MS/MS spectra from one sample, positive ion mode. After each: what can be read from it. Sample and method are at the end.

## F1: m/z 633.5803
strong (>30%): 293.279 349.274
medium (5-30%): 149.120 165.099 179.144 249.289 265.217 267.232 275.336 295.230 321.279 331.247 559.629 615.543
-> Ion formula probably C41H77O4+. RT = 55.8 min

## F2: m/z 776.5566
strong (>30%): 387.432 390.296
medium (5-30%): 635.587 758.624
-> Ion formula probably C45H79NO7P+. RT = 55.8 min

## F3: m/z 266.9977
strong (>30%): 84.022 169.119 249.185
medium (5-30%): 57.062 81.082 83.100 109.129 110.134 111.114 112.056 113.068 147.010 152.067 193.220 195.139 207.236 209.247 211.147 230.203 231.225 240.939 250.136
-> Likely inorganic or metal-containing ion. This scan alone may not settle the call. (p = 0.78). RT = 55.7 min

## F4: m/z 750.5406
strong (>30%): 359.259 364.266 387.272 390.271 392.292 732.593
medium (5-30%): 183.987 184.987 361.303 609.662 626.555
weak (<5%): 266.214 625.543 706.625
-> Ion formula probably C43H77NO7P+. This scan alone may not settle the call. RT = 57.0 min

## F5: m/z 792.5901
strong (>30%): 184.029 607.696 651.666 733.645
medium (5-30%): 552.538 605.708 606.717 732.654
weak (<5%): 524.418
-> Ion formula probably C46H83NO7P+. This scan alone may not settle the call. Much of the strong signal is not assigned to this ion. RT = 55.8 min

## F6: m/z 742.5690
strong (>30%): 146.982 [C2H5NaO4P+] 537.524 [C35H69O3+] 683.499 [C37H73NaO7P+ (loss of C3H9N)]
medium (5-30%): 184.073 559.507 742.573 [C40H82NNaO7P+ precursor]
-> Ion formula probably C40H82NNaO7P+. (p = 0.71). RT = 57.0 min

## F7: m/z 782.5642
strong (>30%): 627.602 [C41H80NaO2+]
medium (5-30%): 641.617 723.587
weak (<5%): 599.624
-> Ion formula probably C42H82NNaO8P+. Likely class: Glycerophospholipids. This scan alone may not settle the call. (p = 0.78). RT = 57.2 min

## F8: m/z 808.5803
strong (>30%): 146.982 [C2H5NaO4P+] 603.535 625.517
medium (5-30%): 184.073 467.254 [C23H41NaO6P+] 626.521 749.509 [C41H75NaO8P+ (loss of C3H9N)] 808.583 [C44H84NNaO8P+ precursor]
weak (<5%): 265.253 [C18H33O+] 604.539
-> Composition C44H84NNaO8P+; not identified further. (p = 0.95). RT = 55.7 min

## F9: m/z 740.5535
strong (>30%): 146.982 [C2H5NaO4P+] 279.268 [C19H35O+] 681.483 [C37H71NaO7P+ (loss of C3H9N)]
medium (5-30%): 95.085 [C7H11+] 97.065 [C6H9O+] 109.101 [C8H13+] 121.101 [C9H13+] 135.117 [C10H15+] 370.405 [C24H52NO+] 535.509 557.491 740.562 [C40H80NNaO7P+ precursor]
weak (<5%): 351.290 [C22H39O3+] 363.288 371.407
-> C40H80NNaO7P+; most likely C40H80NO7P as [M+Na]+. No structure assigned. Likely class: Glycerophospholipids. (p = 0.88). RT = 57.2 min

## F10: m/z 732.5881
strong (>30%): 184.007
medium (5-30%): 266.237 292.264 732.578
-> Ion formula probably C41H83NO7P+. This scan alone may not settle the call. RT = 55.8 min

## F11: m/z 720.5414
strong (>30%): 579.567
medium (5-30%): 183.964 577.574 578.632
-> Ion formula probably C39H77NO8P+. The selected precursor is its M+2 isotope peak. RT = 56.0 min

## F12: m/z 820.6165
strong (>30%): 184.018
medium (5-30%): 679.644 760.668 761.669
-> Ion formula probably C48H87NO7P+. This scan alone may not settle the call. Much of the strong signal is not assigned to this ion. RT = 56.7 min

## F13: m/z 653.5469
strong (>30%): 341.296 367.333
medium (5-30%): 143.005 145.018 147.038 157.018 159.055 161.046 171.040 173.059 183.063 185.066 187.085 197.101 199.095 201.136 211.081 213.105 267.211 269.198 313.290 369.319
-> Composition C43H73O4+; not identified further. This scan alone may not settle the call. RT = 57.0 min

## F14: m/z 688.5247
strong (>30%): 364.301 [C26H38N+]
medium (5-30%): 325.323 339.339 350.282 [C18H41NO3P+] 378.295 670.613
-> C38H75NO7P+; most likely C38H74NO7P as [M+H]+. No structure assigned. Likely class: Glycerophospholipids. This scan alone may not settle the call. (p = 0.93). RT = 56.3 min

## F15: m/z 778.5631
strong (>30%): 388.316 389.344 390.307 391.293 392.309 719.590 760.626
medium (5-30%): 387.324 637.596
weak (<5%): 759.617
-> Composition C45H79NO7P+; not identified further. The selected precursor is its M+2 isotope peak. RT = 55.9 min

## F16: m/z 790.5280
strong (>30%): 164.009 [C2H8NNaO4P+] 649.518
medium (5-30%): 120.966 184.074 341.305 [C21H41O3+] 463.223 [C23H37NaO6P+] 605.551 [C39H73O4+] 627.535 650.523 747.494 [C41H73NaO8P+ (loss of C2H5N)]
weak (<5%): 185.077
-> Tentatively the lipid PE 38:4 (C43H78NO8P, [M+Na]+). (p = 0.51). RT = 56.8 min

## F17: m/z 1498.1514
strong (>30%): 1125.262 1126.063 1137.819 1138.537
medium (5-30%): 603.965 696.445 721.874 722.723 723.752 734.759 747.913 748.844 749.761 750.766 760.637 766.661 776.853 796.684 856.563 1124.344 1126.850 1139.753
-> Ion formula probably C82H164NO17P2+. The selected precursor is its M+1 isotope peak. RT = 57.4 min

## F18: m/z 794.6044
strong (>30%): 184.001 [C3H7NO6P+] 653.622 [C45H81O2+]
medium (5-30%): 652.660 734.607 735.595
-> Ion formula probably C46H85NO7P+. This scan alone may not settle the call. (p = 0.70). RT = 56.5 min

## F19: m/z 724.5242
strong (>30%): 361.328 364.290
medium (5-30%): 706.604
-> Likely the lipid PE 36:3 (C41H76NO8P, [M+H-H2O]+). This scan alone may not settle the call. (p = 0.75). RT = 56.0 min

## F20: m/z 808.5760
strong (>30%): 749.536 [C41H77NNaO7P+•]
medium (5-30%): 184.005 625.600
-> Ion formula probably C44H84NNaO8P+. This scan alone may not settle the call. (p = 0.83). RT = 56.8 min

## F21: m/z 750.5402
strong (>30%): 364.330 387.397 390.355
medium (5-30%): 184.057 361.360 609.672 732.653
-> Composition C43H77NO7P+; not identified further. This scan alone may not settle the call. RT = 56.0 min

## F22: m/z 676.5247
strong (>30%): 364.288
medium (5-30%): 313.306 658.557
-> Composition C37H75NO7P+; not identified further. This scan alone may not settle the call. (p = 0.96). RT = 57.2 min

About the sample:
Organism: Homo sapiens
Acquired on: LTQ Orbitrap Velos
Study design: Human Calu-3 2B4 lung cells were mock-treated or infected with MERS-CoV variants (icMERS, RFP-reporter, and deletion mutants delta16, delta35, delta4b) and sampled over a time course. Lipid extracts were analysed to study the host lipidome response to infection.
Treatment: icMERS-CoV infection
Method: lipidomics, positive mode
Time: 0 hours
Material: Calu-3 2B4 cells
Data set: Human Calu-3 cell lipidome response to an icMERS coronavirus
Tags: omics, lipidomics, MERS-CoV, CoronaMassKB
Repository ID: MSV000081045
